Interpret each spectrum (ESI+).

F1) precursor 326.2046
213.122 = 100 "C10H17N2O3+"; 146.026 = 18; 190.026 = 17; 214.127 = 16; 130.087 = 12 "C6H12NO2+"; 116.073 = 10; 97.072 = 10; 172.044 = 10; 86.094 = 9; 191.029 = 9; 211.143 = 9 "C11H19N2O2+"; 99.022 = 8; 256.092 = 8; 166.074 = 8; 193.043 = 8; 272.967 = 7; 274.032 = 7; 234.103 = 7
Annotation: Best ion formula, uncertain: C16H28N3O4+. Estimated probability 0.56. Retention 0.7 min.
Possible structures for C16H27N3O4 [M+H]+ (probability): Ile-Pro-Pro, CCC(C)C(N)C(=O)N1CCCC1C(=O)N1CCCC1C(=O)O (35%); Leu-Pro-Pro, CC(C)CC(N)C(=O)N1CCCC1C(=O)N1CCCC1C(=O)O (16%); other (49%)

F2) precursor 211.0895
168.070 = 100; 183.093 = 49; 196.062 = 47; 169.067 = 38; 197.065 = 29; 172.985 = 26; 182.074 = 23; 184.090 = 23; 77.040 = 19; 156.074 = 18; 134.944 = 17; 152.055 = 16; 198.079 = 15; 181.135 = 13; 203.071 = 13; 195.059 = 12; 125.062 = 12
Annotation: [M+H]+ of C13H10N2O; best candidate, uncertain: Pyocyanin, C[n+]1c2ccccc2nc2c([O-])cccc21. Retention 0.7 min.

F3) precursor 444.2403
215.140 = 100; 230.113 = 94; 244.136 = 59 "C15H18NO2+"; 213.089 = 51 "C14H13O2+"; 185.087 = 42; 70.063 = 42; 140.072 = 42; 199.112 = 19 "C14H15O+"; 184.100 = 16; 216.138 = 16 "C14H18NO+"; 86.093 = 16; 264.141 = 16 "C18H18NO+"; 147.079 = 15 "C10H11O+"; 227.105 = 14 "C15H15O2+"; 186.171 = 13; 212.104 = 13; 299.985 = 13; 173.125 = 12
Annotation: Best ion formula, uncertain: C25H34NO6+. The call may need more than this one scan. Estimated probability 0.51. Retention 1.0 min.

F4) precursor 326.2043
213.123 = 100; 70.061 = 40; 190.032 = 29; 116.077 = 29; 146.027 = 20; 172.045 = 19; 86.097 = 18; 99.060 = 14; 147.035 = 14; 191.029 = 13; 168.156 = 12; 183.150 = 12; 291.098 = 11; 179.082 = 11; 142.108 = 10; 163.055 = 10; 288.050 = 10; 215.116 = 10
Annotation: Best ion formula, uncertain: C16H28N3O4+. Much of the strong signal is not assigned to this ion. Retention 1.0 min.

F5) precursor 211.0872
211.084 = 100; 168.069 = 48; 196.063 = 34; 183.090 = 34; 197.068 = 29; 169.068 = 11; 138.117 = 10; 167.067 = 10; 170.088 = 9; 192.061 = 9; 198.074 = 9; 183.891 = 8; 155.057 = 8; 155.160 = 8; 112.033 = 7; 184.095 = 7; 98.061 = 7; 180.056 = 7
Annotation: Best ion formula, uncertain: C13H11N2O+. A better scan would help confirm this. Retention 1.2 min.

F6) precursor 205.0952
118.064 = 100 "C8H8N+ (C3H5NO2 lost)"; 146.058 = 67 "C9H8NO+ (C2H5NO lost)"; 143.073 = 61; 117.059 = 38; 147.059 = 26; 115.055 = 23 "C9H7+ (C2H6N2O2 lost)"; 144.078 = 20; 91.053 = 18 "C7H7+"; 142.065 = 17 "C10H8N+ (CH5NO2 lost)"; 170.059 = 17 "C11H8NO+ (H2O + NH3 lost)"; 132.075 = 13; 188.066 = 11; 116.053 = 9; 159.093 = 9 "C10H11N2+ (CH2O2 lost)"; 189.070 = 8; 130.064 = 7 "C9H8N+ (C2H5NO2 lost)"; 140.048 = 7 "C10H6N+ (CH7NO2 lost)"; 160.093 = 5
Annotation: [M+H]+ of C11H12N2O2; best candidate, uncertain: Tryptophan, NC(Cc1c[nH]c2ccccc12)C(=O)O. Class: Indoles and derivatives. Estimated probability 0.69. Retention 1.3 min.
Possible structures for C11H12N2O2 [M+H]+ (probability): Tryptophan, NC(Cc1c[nH]c2ccccc12)C(=O)O (69%); other (31%)

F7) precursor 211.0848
168.068 = 100; 211.085 = 88 "precursor"; 196.064 = 47; 183.092 = 34 "C12H11N2+ (CO lost)"; 197.070 = 20; 169.071 = 8; 182.083 = 5; 179.055 = 4; 184.096 = 4; 192.067 = 3; 198.071 = 3; 142.020 = 3
Annotation: [M+H]+ of C13H10N2O, probably Pyocyanin, C[n+]1c2ccccc2nc2c([O-])cccc21. Class: Diazanaphthalenes. Estimated probability 0.89. Retention 1.7 min.
Possible structures for C13H10N2O [M+H]+ (probability): Pyocyanin, C[n+]1c2ccccc2nc2c([O-])cccc21 (89%); other (11%)

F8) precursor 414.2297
244.128 = 100; 213.124 = 45; 147.076 = 19; 143.118 = 15; 227.106 = 15 "C15H15O2+"; 214.124 = 14 "C14H16NO+"; 245.133 = 13; 116.072 = 9 "C5H10NO2+"; 70.060 = 7; 254.117 = 6 "C16H16NO2+"; 211.102 = 6; 144.129 = 6; 228.106 = 5; 142.100 = 5; 171.139 = 5 "C10H19O2+"; 277.111 = 5; 246.113 = 5 "C14H16NO3+"; 267.075 = 4
Annotation: Best ion formula, uncertain: C24H32NO5+. This ion alone may not settle the call. Estimated probability 0.62. Retention 1.8 min.

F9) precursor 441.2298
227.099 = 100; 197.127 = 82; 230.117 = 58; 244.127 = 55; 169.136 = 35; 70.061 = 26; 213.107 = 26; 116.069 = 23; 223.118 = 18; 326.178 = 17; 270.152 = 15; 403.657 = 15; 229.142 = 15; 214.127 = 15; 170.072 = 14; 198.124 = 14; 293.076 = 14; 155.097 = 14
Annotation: Best ion formula, uncertain: C26H33O6+. The call may need more than this one scan. Much of the strong signal is not assigned to this ion. Retention 1.8 min.

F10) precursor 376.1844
233.127 = 100 "C13H17N2O2+"; 229.153 = 55 "C11H21N2O3+"; 312.193 = 50; 136.074 = 46 "C8H10NO+"; 279.135 = 33 "C14H19N2O4+ (C5H7NO lost)"; 116.071 = 33 "C5H10NO2+"; 313.184 = 25; 234.138 = 22; 213.116 = 17; 220.100 = 16; 169.133 = 16 "C9H17N2O+"; 203.108 = 16 "C13H15O2+"; 181.098 = 15 "C9H13N2O2+"; 84.051 = 15; 229.084 = 14; 125.069 = 13; 91.052 = 12 "C2H7N2O2+"; 144.021 = 12
Annotation: Best ion formula, uncertain: C19H26N3O5+. A better scan would help confirm this. Estimated probability 0.67. Retention 1.9 min.
Possible structures for C19H25N3O5 [M+H]+ (probability): Pro-Tyr-Pro, O=C(NC(Cc1ccc(O)cc1)C(=O)N1CCCC1C(=O)O)C1CCCN1 (24%); other (76%)

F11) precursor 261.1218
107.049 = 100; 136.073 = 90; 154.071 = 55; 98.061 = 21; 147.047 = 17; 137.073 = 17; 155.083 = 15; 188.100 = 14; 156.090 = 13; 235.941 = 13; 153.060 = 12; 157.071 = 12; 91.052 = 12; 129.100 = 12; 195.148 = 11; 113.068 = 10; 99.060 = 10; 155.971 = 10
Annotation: [M+H]+ of C14H16N2O3; a weak lead is cyclo(tyrosyl-prolyl), O=C1NC(Cc2ccc(O)cc2)C(=O)N2CCCC12 or something close to it. Much of the strong signal is not assigned to this ion. Retention 1.9 min.

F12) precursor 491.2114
182.044 = 100 "C8H8NO4+"; 341.183 = 81; 229.156 = 80 "C11H21N2O3+"; 244.130 = 71 "C10H18N3O4+"; 217.131 = 60; 245.127 = 34; 261.115 = 26; 230.163 = 25; 181.088 = 22 "C7H17O3S+"; 147.076 = 19 "C5H11N2O3+"; 183.045 = 16; 218.132 = 15; 342.188 = 13; 263.072 = 13; 171.075 = 12 "C7H11N2O3+"; 120.084 = 12 "C5H14NS+"; 227.099 = 12 "C5H15N4O6+"; 233.068 = 11
Annotation: Ion C20H35N4O8S+, likely [M+H]+ of C20H34N4O8S; structure open. Class: Polypeptides. Estimated probability 0.89. Retention 1.9 min.

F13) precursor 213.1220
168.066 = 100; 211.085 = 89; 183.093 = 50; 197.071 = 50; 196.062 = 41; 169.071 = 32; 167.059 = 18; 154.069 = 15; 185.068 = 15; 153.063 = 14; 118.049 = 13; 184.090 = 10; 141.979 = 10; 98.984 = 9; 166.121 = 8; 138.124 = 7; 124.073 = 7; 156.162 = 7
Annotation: Best ion formula, uncertain: C10H17N2O3+. Possibly formed in the source. Much of the strong signal is not assigned to this ion. Retention 1.9 min.

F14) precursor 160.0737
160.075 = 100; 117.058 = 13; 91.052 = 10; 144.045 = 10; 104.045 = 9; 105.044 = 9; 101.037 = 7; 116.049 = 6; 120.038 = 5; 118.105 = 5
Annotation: Best ion formula, uncertain: C8H11NNaO+. A better scan would help confirm this. Retention 2.0 min.

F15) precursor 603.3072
244.129 = 100 "C10H18N3O4+"; 147.075 = 15; 197.128 = 15 "C10H17N2O2+"; 169.134 = 10 "C9H17N2O+"; 233.129 = 9 "C13H17N2O2+"; 245.130 = 9; 407.190 = 8; 261.125 = 7; 136.076 = 5 "C8H10NO+"; 360.189 = 5; 227.103 = 4; 504.249 = 3; 70.063 = 3
Annotation: [M+H]+ of C29H42N6O8; probably CC(C)C(N)C(=O)N1CCCC1C(=O)NC(Cc1ccc(O)cc1)C(=O)N1CCCC1C(=O)NC(CCC(N)=O)C(=O)O or a near isomer. Class: Polypeptides. Estimated probability 0.77. Retention 2.0 min.
Possible structures for C29H42N6O8 [M+H]+ (probability): CC(C)C(N)C(=O)N1CCCC1C(=O)NC(Cc1ccc(O)cc1)C(=O)N1CCCC1C(=O)NC(CCC(N)=O)C(=O)O (77%); other (23%)

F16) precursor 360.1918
229.155 = 100 "C11H21N2O3+"; 230.157 = 11; 104.052 = 10 "C4H10NS+"; 70.064 = 7 "C4H8N+"; 183.148 = 4 "C10H19N2O+"
Annotation: Ion C16H30N3O4S+, likely [M+H]+ of C16H29N3O4S; structure open. Estimated probability 0.93. Retention 2.2 min.
Possible structures for C16H29N3O4S [M+H]+ (probability): Met-Pro-Ile, CCC(C)C(NC(=O)C1CCCN1C(=O)C(N)CCSC)C(=O)O (26%); Met-Pro-Leu, CSCCC(N)C(=O)N1CCCC1C(=O)NC(CC(C)C)C(=O)O (21%); other (53%)

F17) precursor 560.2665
245.115 = 100; 169.097 = 23 "C8H13N2O2+"; 141.102 = 12 "C7H13N2O+"; 120.080 = 9 "C8H10N+"; 392.179 = 9; 246.118 = 8; 217.131 = 7; 298.155 = 5; 316.170 = 4; 70.064 = 3
Annotation: [M+H]+ of C27H37N5O8; probably CC(N)C(=O)N1CCCC1C(=O)NC(Cc1ccccc1)C(=O)N1CCCC1C(=O)NC(CCC(=O)O)C(=O)O or a near isomer. Class: Polypeptides. Estimated probability 0.78. Retention 2.3 min.
Possible structures for C27H37N5O8 [M+H]+ (probability): CC(N)C(=O)N1CCCC1C(=O)NC(Cc1ccccc1)C(=O)N1CCCC1C(=O)NC(CCC(=O)O)C(=O)O (78%); other (22%)

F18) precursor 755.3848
229.154 = 100; 440.251 = 82; 212.103 = 74 "C9H14N3O3+"; 184.107 = 14 "C8H14N3O2+"; 441.253 = 14; 213.106 = 13; 230.157 = 11; 316.149 = 11; 343.195 = 9; 167.079 = 8; 309.145 = 8; 195.082 = 7; 203.068 = 6; 292.134 = 6; 423.224 = 6; 413.201 = 5; 264.135 = 5; 86.093 = 5
Annotation: Ion C33H55N8O12+, likely [M+H]+ of C33H54N8O12; structure open. Estimated probability 0.87. Retention 2.5 min.

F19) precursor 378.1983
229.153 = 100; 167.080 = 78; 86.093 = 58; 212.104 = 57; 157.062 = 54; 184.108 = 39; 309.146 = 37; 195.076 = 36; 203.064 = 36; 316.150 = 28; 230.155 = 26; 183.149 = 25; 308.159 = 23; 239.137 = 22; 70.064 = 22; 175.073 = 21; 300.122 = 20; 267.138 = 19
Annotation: Reads as magnesium adduct ion (MgC18H30N2O5+). Estimated probability 0.60. Retention 2.5 min.

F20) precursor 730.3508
244.163 = 100 "C11H22N3O3+"; 730.359 = 48 "precursor"; 340.136 = 32; 226.152 = 32 "C6H20N5O4+"; 245.165 = 30; 217.133 = 24 "C13H17N2O+"; 488.286 = 24; 147.113 = 19 "C6H15N2O2+"; 243.082 = 14; 459.205 = 10; 246.133 = 8; 129.100 = 8; 439.294 = 7; 460.204 = 7; 391.226 = 6; 243.898 = 6; 70.061 = 6; 341.151 = 6
Annotation: Ion C35H52N7O8S+, likely [M+H]+ of C35H51N7O8S; structure open. Class: Carboxylic acids and derivatives. Estimated probability 0.83. Retention 2.6 min.

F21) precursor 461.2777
263.138 = 100; 360.192 = 73; 169.134 = 54 "C9H17N2O+"; 461.275 = 30 "precursor"; 264.140 = 23; 361.187 = 18; 197.129 = 12; 364.218 = 11 "C17H31N3NaO4+ (C5H7NO lost)"; 70.063 = 8; 318.207 = 7; 126.055 = 6 "C6H8NO2+"; 195.117 = 5 "C15H15+"; 170.134 = 5; 229.151 = 4; 251.149 = 4; 348.181 = 4; 376.141 = 3; 115.090 = 3
Annotation: Ion C22H38N4NaO5+, likely [M+Na]+ of C22H38N4O5; structure open. Class: Polypeptides. This ion alone may not settle the call. Estimated probability 0.88. Retention 2.6 min.

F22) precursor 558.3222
360.192 = 100; 263.139 = 78 "C14H19N2O3+"; 361.195 = 18; 264.144 = 11; 171.148 = 9 "C9H19N2O+"; 199.143 = 3; 70.065 = 3
Annotation: [M+H]+ of C29H43N5O6; probably CC(C)C(N)C(=O)NC(C(=O)N1CCCC1C(=O)N1CCCC1C(=O)NC(Cc1ccccc1)C(=O)O)C(C)C or a near isomer. Class: Polypeptides. Estimated probability 0.79. Retention 2.6 min.
Possible structures for C29H43N5O6 [M+H]+ (probability): CC(C)C(N)C(=O)NC(C(=O)N1CCCC1C(=O)N1CCCC1C(=O)NC(Cc1ccccc1)C(=O)O)C(C)C (79%); other (21%)

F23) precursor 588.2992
344.178 = 100; 227.103 = 84 "C10H15N2O4+"; 217.139 = 47; 211.144 = 47 "C11H19N2O2+"; 245.124 = 33 "C9H17N4O4+"; 199.100 = 25; 345.180 = 24; 263.141 = 19; 228.100 = 18; 247.129 = 18 "C10H19N2O5+"; 213.093 = 16 "C14H13O2+"; 378.181 = 15; 326.168 = 15; 144.083 = 15 "C10H10N+"; 229.123 = 15 "C15H17O2+"; 281.154 = 14 "C19H21O2+"; 218.128 = 14 "C12H16N3O+"; 276.076 = 13
Annotation: Ion C29H42N5O8+, likely [M+H]+ of C29H41N5O8; structure open. A better scan would help confirm this. Estimated probability 0.84. Retention 2.6 min.

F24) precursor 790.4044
383.227 = 100; 229.154 = 71 "C11H21N2O3+"; 286.178 = 27; 261.126 = 19; 155.080 = 16 "C7H11N2O2+"; 384.229 = 15; 233.133 = 13; 530.306 = 12; 136.075 = 10 "C8H10NO+"; 408.199 = 8; 562.257 = 7; 217.136 = 7 "C13H17N2O+"; 390.194 = 6; 120.079 = 6 "C8H10N+"; 505.236 = 6; 230.156 = 6; 252.128 = 6 "C7H18N5O5+"; 531.307 = 6
Annotation: [M+H]+ of C41H55N7O9; probably CCC(C)C(NC(=O)C1CCCN1C(=O)CNC(=O)C1CCCN1C(=O)C(Cc1ccccc1)NC(=O)C1CCCN1C(=O)C(N)Cc1ccc(O)cc1)C(=O)O or a near isomer. Estimated probability 0.70. Retention 2.9 min.
Possible structures for C41H55N7O9 [M+H]+ (probability): CCC(C)C(NC(=O)C1CCCN1C(=O)CNC(=O)C1CCCN1C(=O)C(Cc1ccccc1)NC(=O)C1CCCN1C(=O)C(N)Cc1ccc(O)cc1)C(=O)O (70%); other (30%)

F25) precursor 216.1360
159.066 = 100; 216.138 = 85 "precursor"; 158.060 = 15 "C10H8NO+ (C4H10 lost)"; 160.075 = 14 "C10H10NO+ (C4H8 lost)"; 173.085 = 9; 209.083 = 5; 172.074 = 4; 121.046 = 3
Annotation: [M+H]+ of C14H17NO; best candidate, uncertain: Pseudane V, CCCCCc1cc(=O)c2ccccc2[nH]1. Class: Quinolines and derivatives. Estimated probability 0.54. Retention 3.2 min.
Possible structures for C14H17NO [M+H]+ (probability): Pseudane V, CCCCCc1cc(=O)c2ccccc2[nH]1 (54%); 2-isopentylquinoline-4-one, CC(C)CCc1cc(=O)c2ccccc2[nH]1 (10%); other (36%)

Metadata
Organism: Pseudomonas aeruginosa
Mass spectrometer: microTOF LC
Strain: PA14
Genotype: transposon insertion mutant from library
Extract: ethyl acetate/methanol
Title: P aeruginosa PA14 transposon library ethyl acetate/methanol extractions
Tags: proteomics
